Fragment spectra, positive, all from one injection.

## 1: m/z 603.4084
{59.0498, 7%} <C3H7O+>
{145.1006, 5%} <C11H13+>
{237.8234, 6%}
{561.3619, 10%} <C27H54NaO10+ (loss of C3H6)>
{603.4103, 100%} <C30H60NaO10+ precursor>
C30H60NaO10+; most likely C30H60O10 as [M+Na]+. No structure assigned. Likely class: Organooxygen compounds. Another ion of the same compound would help confirm this. Confidence 0.89. Eluted at 6.3 min.

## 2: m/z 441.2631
{55.0547, 6%} <C4H7+>
{69.0704, 9%} <C5H9+>
{81.0462, 6%}
{83.0859, 6%} <C6H11+>
{97.1012, 8%} <C7H13+>
{98.9844, 51%} <H4O4P+>
{123.0419, 25%}
{137.0576, 9%}
{155.0106, 100%} <C3H8O5P+>
{168.0958, 6%}
{173.0213, 9%} <C3H10O6P+>
{183.0230, 6%}
{229.0467, 14%} <C6H14O7P+>
{237.1103, 9%}
Tentatively the lipid LPG O-14:1 (C20H41O8P, [M+H]+). Confidence 0.61. Eluted at 6.0 min.

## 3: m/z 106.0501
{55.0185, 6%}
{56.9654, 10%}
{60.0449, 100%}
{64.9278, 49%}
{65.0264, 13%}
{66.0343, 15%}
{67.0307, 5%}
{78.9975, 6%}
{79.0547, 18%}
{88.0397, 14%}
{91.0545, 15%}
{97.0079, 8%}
Tentative composition C3H8NO3+. The call may need more than this one scan. Eluted at 7.6 min.

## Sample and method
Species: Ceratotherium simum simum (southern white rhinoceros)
Mass spectrometer: Q Exactive
This injection: sex: female; extract: methanol-water (1:1); method: C18 reverse phase, positive ESI, Q Exactive; health: healthy; material: feces; setting: zoo; latitude and longitude as deposited: 32.88 N, 117.23 W
Study: SD Zoo - Rhino fecal samples 2019
MassIVE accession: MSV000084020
